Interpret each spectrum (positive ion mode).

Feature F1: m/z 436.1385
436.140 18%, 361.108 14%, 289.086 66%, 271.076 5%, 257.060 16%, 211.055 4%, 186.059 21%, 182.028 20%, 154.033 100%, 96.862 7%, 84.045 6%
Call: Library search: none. Candidate ion formulas, none certain: C16H26N3O9S+ (score 0.56, explains 93%). If C16H26N3O9S+: fragment formulas: 361.108 C14H21N2O7S+, 289.086 C11H17N2O5S+, 271.076 C11H15N2O4S+, 257.060 C10H13N2O4S+, 211.055 C9H11N2O2S+, 186.059 C8H12NO2S+, 182.028 C8H8NO2S+, 154.033 C7H8NOS+, 84.045 C4H6NO+. Mass differences fit C2H5NO2 to 361.108.

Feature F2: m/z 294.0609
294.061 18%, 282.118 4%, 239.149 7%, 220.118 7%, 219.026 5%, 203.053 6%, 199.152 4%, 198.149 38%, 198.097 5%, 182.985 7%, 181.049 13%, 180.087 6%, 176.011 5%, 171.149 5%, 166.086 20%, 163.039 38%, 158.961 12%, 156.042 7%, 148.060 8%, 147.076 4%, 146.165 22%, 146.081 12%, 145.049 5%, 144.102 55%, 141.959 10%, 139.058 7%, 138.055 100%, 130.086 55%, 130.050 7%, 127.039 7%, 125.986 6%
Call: Ion formula C13H12NO7+; adduct and structure open. A better scan would help confirm this.

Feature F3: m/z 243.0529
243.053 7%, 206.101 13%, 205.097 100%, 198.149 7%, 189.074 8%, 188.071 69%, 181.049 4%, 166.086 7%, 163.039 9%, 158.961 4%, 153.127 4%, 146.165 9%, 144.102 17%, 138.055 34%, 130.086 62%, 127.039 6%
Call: Ion formula C11H12KN2O2+; adduct and structure open. This ion alone may not settle the call.

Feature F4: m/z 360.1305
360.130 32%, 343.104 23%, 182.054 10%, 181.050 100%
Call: Likely Glucocaffeic acid, O=C(O)C=Cc1ccc(OC2OC(CO)C(O)C(O)C2O)c(O)c1 or a close isomer (C15H18O9, [M+NH4]+). A better scan would help confirm this. Estimated probability 0.84.
Peak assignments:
- 360.130 precursor
- 343.104 C15H19O9+ (loss of NH3)
- 181.050 C9H9O4+
Structure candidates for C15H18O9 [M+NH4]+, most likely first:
- 0.20 Glucocaffeic acid, O=C(O)C=Cc1ccc(OC2OC(CO)C(O)C(O)C2O)c(O)c1
- 0.19 Caffeic acid 3-glucoside, O=C(O)C=Cc1ccc(O)c(OC2OC(CO)C(O)C(O)C2O)c1
- 0.10 Caffeic acid hexoside, O=C(C=Cc1ccc(O)c(O)c1)OC1OC(CO)C(O)C(O)C1O
- 0.51 not listed

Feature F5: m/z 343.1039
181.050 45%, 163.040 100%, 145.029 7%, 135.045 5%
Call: [M+H]+ of C15H18O9; a weak lead is Caffeic acid hexoside, O=C(C=Cc1ccc(O)c(O)c1)OC1OC(CO)C(O)C(O)C1O or something close to it. Estimated probability 0.59.
Peak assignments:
- 181.050 C9H9O4+
- 163.040 C9H7O3+
- 145.029 C9H5O2+
- 135.045 C8H7O2+
Structure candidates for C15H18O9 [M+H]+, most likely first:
- 0.59 Caffeic acid hexoside, O=C(C=Cc1ccc(O)c(O)c1)OC1OC(CO)C(O)C(O)C1O
- 0.04 Caffeic acid 3-glucoside, O=C(O)C=Cc1ccc(O)c(OC2OC(CO)C(O)C(O)C2O)c1
- 0.37 not listed

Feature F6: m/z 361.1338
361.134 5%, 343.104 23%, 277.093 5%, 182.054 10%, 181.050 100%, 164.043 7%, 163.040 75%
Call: [M+NH4]+ of C15H18O9; a weak lead is Glucocaffeic acid, O=C(O)C=Cc1ccc(OC2OC(CO)C(O)C(O)C2O)c(O)c1 or something close to it. What was isolated is the M+1 isotope of that ion. Estimated probability 0.56.

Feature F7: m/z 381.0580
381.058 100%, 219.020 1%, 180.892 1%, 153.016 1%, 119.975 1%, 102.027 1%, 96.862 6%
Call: Ion formula C15H18KO9+; adduct and structure open. This ion alone may not settle the call.

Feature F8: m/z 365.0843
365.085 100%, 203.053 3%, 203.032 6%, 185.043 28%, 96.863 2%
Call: Likely Caffeic acid hexoside, O=C(C=Cc1ccc(O)c(O)c1)OC1OC(CO)C(O)C(O)C1O or a close isomer (C15H18O9, [M+Na]+). Estimated probability 0.70.
Peak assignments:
- 365.085 precursor
- 203.053 C6H12NaO6+
- 203.032 C9H8NaO4+
- 185.043 C6H10NaO5+
Structure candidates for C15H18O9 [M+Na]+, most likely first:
- 0.32 Caffeic acid hexoside, O=C(C=Cc1ccc(O)c(O)c1)OC1OC(CO)C(O)C(O)C1O
- 0.06 Glucocaffeic acid, O=C(O)C=Cc1ccc(OC2OC(CO)C(O)C(O)C2O)c(O)c1
- 0.05 Caffeic acid 3-glucoside, O=C(O)C=Cc1ccc(O)c(OC2OC(CO)C(O)C(O)C2O)c1
- 0.04 O=C(O)C(=Cc1ccc(O)cc1)OC1OC(CO)C(O)C(O)C1O
- 0.53 not listed

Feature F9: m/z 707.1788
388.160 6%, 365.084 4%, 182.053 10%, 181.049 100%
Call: Ion formula C30H36NaO18+; adduct and structure open. A better scan would help confirm this. Estimated probability 0.95.
Peak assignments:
- 181.049 C9H9O4+

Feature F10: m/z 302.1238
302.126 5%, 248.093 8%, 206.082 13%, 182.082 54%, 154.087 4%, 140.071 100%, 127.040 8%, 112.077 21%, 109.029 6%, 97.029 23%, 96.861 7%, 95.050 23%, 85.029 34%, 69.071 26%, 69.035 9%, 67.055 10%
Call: Ion C13H20NO7+, likely [M+H]+ of C13H19NO7; structure open. Estimated probability 0.86.
Peak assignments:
- 302.126 precursor
- 248.093 C13H14NO4+ (loss of 3 H2O)
- 206.082 C11H12NO3+ (loss of C2H8O4)
- 182.082 C9H12NO3+
- 154.087 C8H12NO2+
- 140.071 C7H10NO2+
- 127.040 C6H7O3+
- 112.077 C6H10NO+
- 109.029 C6H5O2+
- 97.029 C5H5O2+
- 95.050 C6H7O+
- 85.029 C4H5O2+
- 69.071 C5H9+
- 69.035 C4H5O+
- 67.055 C5H7+
Structure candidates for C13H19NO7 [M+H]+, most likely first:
- 0.39 CCC1=C(C)C(=O)N(C2OC(CO)C(O)C(O)C2O)C1=O
- 0.61 not listed

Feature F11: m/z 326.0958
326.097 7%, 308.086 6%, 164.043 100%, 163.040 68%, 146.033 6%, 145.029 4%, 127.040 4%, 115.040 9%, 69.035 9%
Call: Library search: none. Candidate ion formulas, none certain: C11H17N3NaO7+ (score 0.50, explains 97%). The first would be C11H17N3O7 as [M+Na]+. If C11H17N3NaO7+: fragment formulas: 308.086 C11H15N3NaO6+, 164.043 C5H7N3NaO2+, 163.040 C9H7O3+, 146.033 C5H5N3NaO+, 145.029 C9H5O2+, 127.040 C6H7O3+, 115.040 C5H7O3+, 69.035 C4H5O+. Mass differences fit C6H10O5 to 164.043.

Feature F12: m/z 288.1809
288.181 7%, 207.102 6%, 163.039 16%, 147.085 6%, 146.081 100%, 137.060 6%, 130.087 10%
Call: Best ion formula, uncertain: C14H26NO5+. Estimated probability 0.74.
Peak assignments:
- 288.181 precursor
- 207.102 C12H15O3+ (loss of C2H11NO2)
- 146.081 C6H12NO3+
- 137.060 C8H9O2+
- 130.087 C6H12NO2+

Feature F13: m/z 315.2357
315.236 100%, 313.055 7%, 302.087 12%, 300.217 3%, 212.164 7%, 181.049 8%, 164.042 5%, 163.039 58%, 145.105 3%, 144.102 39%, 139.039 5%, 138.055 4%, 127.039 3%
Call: Ion formula C17H32NO4+; adduct and structure open. What was isolated is the M+1 isotope of that ion.

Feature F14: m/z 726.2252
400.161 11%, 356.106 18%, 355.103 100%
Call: Best ion formula, uncertain: C32H40NO18+. Estimated probability 0.50.
Peak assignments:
- 400.161 C18H26NO9+
- 355.103 C16H19O9+

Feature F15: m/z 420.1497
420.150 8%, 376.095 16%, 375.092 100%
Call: Best ion formula, uncertain: C17H26NO11+. A better scan would help confirm this.

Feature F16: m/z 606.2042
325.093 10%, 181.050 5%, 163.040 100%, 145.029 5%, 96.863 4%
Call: Best ion formula, uncertain: C25H36NO16+. Estimated probability 0.85.
Peak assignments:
- 325.093 C15H17O8+
- 181.050 C9H9O4+
- 163.040 C9H7O3+
- 145.029 C9H5O2+
